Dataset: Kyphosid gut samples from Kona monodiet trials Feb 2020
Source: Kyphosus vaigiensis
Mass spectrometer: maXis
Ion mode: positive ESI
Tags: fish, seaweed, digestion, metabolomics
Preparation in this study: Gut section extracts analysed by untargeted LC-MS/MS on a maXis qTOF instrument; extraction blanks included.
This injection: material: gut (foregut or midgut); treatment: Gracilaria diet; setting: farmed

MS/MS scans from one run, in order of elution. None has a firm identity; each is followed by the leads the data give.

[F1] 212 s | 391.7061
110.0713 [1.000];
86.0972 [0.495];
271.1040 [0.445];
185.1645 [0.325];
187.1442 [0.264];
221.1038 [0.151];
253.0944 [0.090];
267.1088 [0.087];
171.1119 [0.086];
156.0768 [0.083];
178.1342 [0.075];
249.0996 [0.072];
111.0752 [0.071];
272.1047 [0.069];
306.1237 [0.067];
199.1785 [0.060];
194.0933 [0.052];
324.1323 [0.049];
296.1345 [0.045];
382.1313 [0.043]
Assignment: Low-mass fragments fit 156.0768 C6H10N3O2+, 110.0713 C5H8N3+. Often a marker: 110.0713 (histidine immonium); isomers are possible.

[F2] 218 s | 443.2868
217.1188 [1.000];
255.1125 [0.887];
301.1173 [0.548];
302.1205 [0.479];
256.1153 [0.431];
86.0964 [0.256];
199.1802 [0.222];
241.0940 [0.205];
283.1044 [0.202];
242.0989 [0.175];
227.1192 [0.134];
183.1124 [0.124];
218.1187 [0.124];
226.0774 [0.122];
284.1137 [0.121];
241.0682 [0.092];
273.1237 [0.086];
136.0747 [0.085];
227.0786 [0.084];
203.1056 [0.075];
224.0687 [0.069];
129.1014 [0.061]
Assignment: Ion formula C21H39N4O6+; adduct and structure open. A better scan would help confirm this.

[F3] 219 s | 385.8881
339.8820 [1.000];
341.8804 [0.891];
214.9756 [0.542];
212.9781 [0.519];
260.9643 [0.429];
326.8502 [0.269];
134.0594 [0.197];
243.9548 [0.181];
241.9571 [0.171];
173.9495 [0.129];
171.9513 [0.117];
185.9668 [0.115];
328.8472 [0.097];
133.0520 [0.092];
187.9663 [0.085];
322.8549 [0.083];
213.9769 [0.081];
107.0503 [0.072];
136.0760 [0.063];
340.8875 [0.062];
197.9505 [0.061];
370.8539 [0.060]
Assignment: Reads as inorganic or metal-containing ion.

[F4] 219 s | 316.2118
102.0919 [1.000] = C5H12NO+;
123.1173 [0.294] = C9H15+;
115.0395 [0.132] = C5H7O3+;
316.2117 [0.125] = precursor;
110.0751 [0.102];
244.1659 [0.084];
136.0735 [0.080];
84.0802 [0.077] = C5H10N+;
81.0711 [0.072];
120.0807 [0.070] = C8H10N+;
130.0864 [0.051] = C6H12NO2+;
86.0968 [0.050] = C5H12N+;
175.0980 [0.048];
171.1028 [0.048];
95.0860 [0.045] = C7H11+
Assignment: Likely formula C16H29NO5 ([M+H]+, ion C16H30NO5+).
Chance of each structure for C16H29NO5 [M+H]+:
  COC(=O)CCC(=O)OCCN1C(C)(C)CC(O)CC1(C)C: 0.11
  CC1(C)CC(OC(=O)CCCC(=O)O)CC(C)(C)N1CCO (in silico): 0.03
  COC(=O)CCC(=O)OC1CC(C)(C)N(CCO)C(C)(C)C1 (in silico): 0.03
  not listed: 0.83

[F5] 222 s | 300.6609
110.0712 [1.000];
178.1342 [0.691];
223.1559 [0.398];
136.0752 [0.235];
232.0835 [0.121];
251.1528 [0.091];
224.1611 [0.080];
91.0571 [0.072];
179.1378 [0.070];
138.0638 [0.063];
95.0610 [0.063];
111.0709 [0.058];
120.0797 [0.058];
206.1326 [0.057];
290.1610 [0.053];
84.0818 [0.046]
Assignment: Unassigned.

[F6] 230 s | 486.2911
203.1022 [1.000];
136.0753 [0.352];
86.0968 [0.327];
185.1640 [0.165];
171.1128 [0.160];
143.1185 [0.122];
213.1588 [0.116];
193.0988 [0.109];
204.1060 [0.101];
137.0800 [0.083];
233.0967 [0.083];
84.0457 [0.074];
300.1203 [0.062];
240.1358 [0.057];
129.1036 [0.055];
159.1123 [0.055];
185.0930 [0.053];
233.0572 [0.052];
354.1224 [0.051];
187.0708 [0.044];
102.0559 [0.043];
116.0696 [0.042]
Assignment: Low-mass fragments fit 171.1128 C8H15N2O2+, 136.0753 C8H10NO+, 86.0968 C5H12N+. Often a marker: 136.0753 (tyrosine immonium), 86.0968 (leucine or isoleucine immonium); isomers are possible.

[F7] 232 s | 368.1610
136.0763 [1.000] = C8H10NO+;
188.0702 [0.530] = C11H10NO2+;
146.0615 [0.137];
159.0918 [0.089] = C10H11N2+;
119.0490 [0.077] = C8H7O+;
91.0563 [0.074];
137.0772 [0.071];
205.0952 [0.071];
144.0792 [0.062];
189.0737 [0.056];
147.0624 [0.041]
Assignment: [M+H]+ of C20H21N3O4; probably YW dipeptide, NC(Cc1ccc(O)cc1)C(=O)NC(Cc1c[nH]c2ccccc12)C(=O)O or a near isomer.
Chance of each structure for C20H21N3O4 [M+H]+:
  YW dipeptide, NC(Cc1ccc(O)cc1)C(=O)NC(Cc1c[nH]c2ccccc12)C(=O)O: 0.74
  not listed: 0.26

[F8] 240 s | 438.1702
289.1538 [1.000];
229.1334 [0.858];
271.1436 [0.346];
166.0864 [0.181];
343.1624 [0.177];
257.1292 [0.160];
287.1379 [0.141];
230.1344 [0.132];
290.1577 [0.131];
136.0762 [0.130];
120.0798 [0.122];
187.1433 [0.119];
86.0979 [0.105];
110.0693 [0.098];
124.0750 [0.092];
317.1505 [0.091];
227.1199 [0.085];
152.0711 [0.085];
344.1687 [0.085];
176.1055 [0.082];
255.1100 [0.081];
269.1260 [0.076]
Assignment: Low-mass fragments fit 166.0864 C9H12NO2+, 152.0711 C8H10NO2+, 136.0762 C8H10NO+.

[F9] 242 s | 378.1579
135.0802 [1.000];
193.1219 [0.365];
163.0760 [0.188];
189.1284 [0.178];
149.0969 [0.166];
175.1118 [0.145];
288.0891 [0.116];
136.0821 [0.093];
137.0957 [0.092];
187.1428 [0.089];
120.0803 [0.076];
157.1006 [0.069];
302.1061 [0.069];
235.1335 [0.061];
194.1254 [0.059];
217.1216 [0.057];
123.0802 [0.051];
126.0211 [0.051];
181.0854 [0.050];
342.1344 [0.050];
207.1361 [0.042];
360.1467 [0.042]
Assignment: Candidate ion formulas, none certain: C19H25ClN3O3+ (score 0.43, explains 81%). Low-mass fragments fit 137.0957 C9H13O+, 135.0802 C9H11O+, 123.0802 C8H11O+, 120.0803 C8H10N+.

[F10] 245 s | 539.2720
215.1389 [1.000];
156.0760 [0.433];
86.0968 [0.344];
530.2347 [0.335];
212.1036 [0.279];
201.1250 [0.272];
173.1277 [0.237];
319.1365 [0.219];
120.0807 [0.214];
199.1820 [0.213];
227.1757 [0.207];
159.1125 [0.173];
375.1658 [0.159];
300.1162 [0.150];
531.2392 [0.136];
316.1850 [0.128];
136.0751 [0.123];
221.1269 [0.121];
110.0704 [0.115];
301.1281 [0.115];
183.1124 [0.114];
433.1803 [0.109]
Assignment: Low-mass fragments fit 159.1125 C7H15N2O2+, 120.0807 C8H10N+, 86.0968 C5H12N+. Often a marker: 120.0807 (phenylalanine immonium), 86.0968 (leucine or isoleucine immonium); isomers are possible.

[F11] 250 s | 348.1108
135.0804 [1.000] = C9H11O+;
181.0856 [0.573] = C10H13O3+;
163.0753 [0.544] = C10H11O2+;
288.0899 [0.395] = C12H18NO5S+ loss of C2H4O2;
137.0958 [0.314] = C9H13O+;
126.0212 [0.141] = C2H8NO3S+;
136.0828 [0.091];
289.0894 [0.060];
182.0889 [0.049];
246.0813 [0.047]
Assignment: Ion formula probably C14H22NO7S+.

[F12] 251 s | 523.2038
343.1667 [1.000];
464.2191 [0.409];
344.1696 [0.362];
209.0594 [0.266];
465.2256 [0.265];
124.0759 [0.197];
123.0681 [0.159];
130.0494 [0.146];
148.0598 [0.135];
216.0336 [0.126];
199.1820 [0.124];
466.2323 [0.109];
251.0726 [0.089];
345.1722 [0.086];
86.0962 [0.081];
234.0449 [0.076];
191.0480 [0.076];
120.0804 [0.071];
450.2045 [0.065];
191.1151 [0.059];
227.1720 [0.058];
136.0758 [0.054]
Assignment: Low-mass fragments fit 136.0758 C8H10NO+, 124.0759 C7H10NO+, 120.0804 C8H10N+, 86.0962 C5H12N+.

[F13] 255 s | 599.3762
284.1970 [1.000] = C14H26N3O3+;
203.1025 [0.906] = C8H15N2O4+;
227.1755 [0.538] = C12H23N2O2+;
199.1802 [0.409] = C11H23N2O+;
369.2857 [0.315] = C19H37N4O3+;
285.1998 [0.175];
143.1178 [0.132] = C7H15N2O+;
86.0970 [0.126] = C5H12N+;
229.1552 [0.112] = C11H21N2O3+;
397.2811 [0.108] = C20H37N4O4+;
204.1063 [0.088];
228.1798 [0.081];
370.2877 [0.076];
200.1834 [0.053];
171.1122 [0.044] = C8H15N2O2+
Assignment: Likely formula C28H50N6O8 ([M+H]+, ion C28H51N6O8+).

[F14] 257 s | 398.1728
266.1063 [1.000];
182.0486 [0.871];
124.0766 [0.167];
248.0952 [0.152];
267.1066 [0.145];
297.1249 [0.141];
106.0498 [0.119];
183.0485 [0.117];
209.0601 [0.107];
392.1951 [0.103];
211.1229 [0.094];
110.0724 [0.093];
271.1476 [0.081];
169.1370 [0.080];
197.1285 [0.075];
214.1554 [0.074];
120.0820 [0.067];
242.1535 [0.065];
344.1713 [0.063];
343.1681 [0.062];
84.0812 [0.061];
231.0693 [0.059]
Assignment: Low-mass fragments fit 106.0498 C3H8NO3+, 84.0812 C5H10N+.

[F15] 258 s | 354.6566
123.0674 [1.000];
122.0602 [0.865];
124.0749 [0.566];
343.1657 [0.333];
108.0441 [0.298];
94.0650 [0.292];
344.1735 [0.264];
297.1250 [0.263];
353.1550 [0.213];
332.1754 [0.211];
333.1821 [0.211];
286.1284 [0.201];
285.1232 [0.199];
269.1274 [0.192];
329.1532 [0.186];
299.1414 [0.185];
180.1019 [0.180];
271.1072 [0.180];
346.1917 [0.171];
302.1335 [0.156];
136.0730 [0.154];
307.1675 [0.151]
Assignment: Low-mass fragments fit 122.0602 C7H8NO+, 108.0441 C6H6NO+, 94.0650 C6H8N+.

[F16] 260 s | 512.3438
215.1392 [1.000] = C10H19N2O3+;
157.1341 [0.265] = C8H17N2O+;
185.1268 [0.202];
86.0965 [0.188] = C5H12N+;
343.1647 [0.125];
216.1416 [0.081];
255.1114 [0.065];
169.1334 [0.057] = C9H17N2O+;
301.1162 [0.052];
183.1481 [0.048];
141.1035 [0.048]
Assignment: Likely formula C25H45N5O6 ([M+H]+, ion C25H46N5O6+). A better scan would help confirm this.

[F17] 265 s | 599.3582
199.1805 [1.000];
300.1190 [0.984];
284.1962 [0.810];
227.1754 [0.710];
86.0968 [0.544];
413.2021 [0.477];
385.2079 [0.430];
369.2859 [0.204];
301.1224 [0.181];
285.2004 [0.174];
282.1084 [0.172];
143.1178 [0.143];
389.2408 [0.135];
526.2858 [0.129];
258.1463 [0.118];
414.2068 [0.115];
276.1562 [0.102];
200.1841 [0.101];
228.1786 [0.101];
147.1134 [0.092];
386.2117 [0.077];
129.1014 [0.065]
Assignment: Low-mass fragments fit 143.1178 C7H15N2O+, 86.0968 C5H12N+. Often a marker: 86.0968 (leucine or isoleucine immonium); isomers are possible.

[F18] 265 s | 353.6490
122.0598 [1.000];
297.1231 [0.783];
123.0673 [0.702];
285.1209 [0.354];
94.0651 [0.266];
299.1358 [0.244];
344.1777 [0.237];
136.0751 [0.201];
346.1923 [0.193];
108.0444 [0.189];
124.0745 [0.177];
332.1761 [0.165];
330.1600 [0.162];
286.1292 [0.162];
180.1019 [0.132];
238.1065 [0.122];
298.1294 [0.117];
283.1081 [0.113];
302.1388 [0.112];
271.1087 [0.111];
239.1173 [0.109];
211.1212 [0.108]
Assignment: Low-mass fragments fit 122.0598 C7H8NO+, 108.0444 C6H6NO+, 94.0651 C6H8N+.

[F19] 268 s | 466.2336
344.1737 [1.000] = C19H24N2O4+•;
345.1770 [0.243];
285.1598 [0.204] = C17H21N2O2+;
343.1653 [0.184] = C19H23N2O4+;
466.2379 [0.096] = precursor;
286.1646 [0.057];
110.0711 [0.050] = C5H8N3+
Assignment: Ion formula probably C26H32N3O5+. May be an in-source fragment.

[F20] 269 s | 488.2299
302.1493 [1.000] = C16H20N3O3+;
199.1801 [0.727];
170.0593 [0.613] = C11H8NO+;
159.0916 [0.488] = C10H11N2+;
263.1403 [0.452];
120.0807 [0.428] = C8H10N+;
227.1760 [0.409];
116.0706 [0.395] = C5H10NO2+;
130.0649 [0.337] = C9H8N+;
188.0708 [0.308] = C11H10NO2+;
86.0971 [0.266] = C5H12N+;
205.0979 [0.242] = C11H13N2O2+;
303.1508 [0.180];
239.1179 [0.139] = C15H15N2O+;
256.1444 [0.119] = C15H18N3O+;
443.2061 [0.116];
294.1218 [0.115];
132.0809 [0.110] = C9H10N+;
471.1999 [0.081];
160.0954 [0.079];
169.0731 [0.061];
233.1675 [0.060]
Assignment: [M+H]+ of C27H29N5O4; probably NC(Cc1c[nH]c2ccccc12)C(=O)N1CCCC1C(=O)NC(Cc1c[nH]c2ccccc12)C(=O)O or a near isomer.
Chance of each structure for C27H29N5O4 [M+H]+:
  NC(Cc1c[nH]c2ccccc12)C(=O)N1CCCC1C(=O)NC(Cc1c[nH]c2ccccc12)C(=O)O: 0.73
  NC(Cc1c[nH]c2ccccc12)C(=O)NC(Cc1c[nH]c2ccccc12)C(=O)N1CCCC1C(=O)O: 0.07
  not listed: 0.20

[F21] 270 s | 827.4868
431.2141 [1.000];
284.1971 [0.324] = C14H26N3O3+;
827.4885 [0.230] = precursor;
432.2165 [0.229];
300.1190 [0.146] = C12H18N3O6+;
369.2873 [0.144];
185.0918 [0.134] = C8H13N2O3+;
227.1761 [0.099] = C12H23N2O2+;
199.1808 [0.097] = C11H23N2O+;
397.2808 [0.072];
334.1617 [0.049];
413.2058 [0.047];
285.2017 [0.044];
370.2912 [0.041];
157.0971 [0.040] = C7H13N2O2+
Assignment: Ion formula probably C38H67N8O12+.

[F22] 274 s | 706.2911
583.2206 [1.000];
464.2179 [0.921];
584.2277 [0.914];
706.2891 [0.819] = precursor;
497.1953 [0.524];
466.2335 [0.467];
585.2333 [0.455];
465.2209 [0.452];
462.2029 [0.312];
420.2328 [0.307];
463.2103 [0.299];
343.1669 [0.219];
496.1930 [0.218];
498.2031 [0.194];
344.1715 [0.150];
586.2395 [0.133];
453.2084 [0.117];
421.2324 [0.109];
450.2047 [0.108] = C22H32N3O5S+;
644.0070 [0.107];
587.2867 [0.099] = C33H39N4O6+;
467.2381 [0.098]
Assignment: Ion formula probably C36H44N5O8S+.
Chance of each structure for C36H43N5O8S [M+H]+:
  C=CC1=C(C)C(Cc2[nH]c(C=c3[nH]c(=CC4=NC(=O)C(C)=C4C(C)SCC(N)C(=O)O)c(C)c3CCC(=O)O)c(CCC(=O)O)c2C)NC1=O: 0.12
  C=CC1=C(C)C(CC2=NC(=Cc3[nH]c(CC4NC(=O)C(C)=C4C=CSCC(N)C(=O)O)c(C)c3CCC(=O)O)C(CCC(=O)O)=C2C)NC1=O (in silico): 0.03
  not listed: 0.85
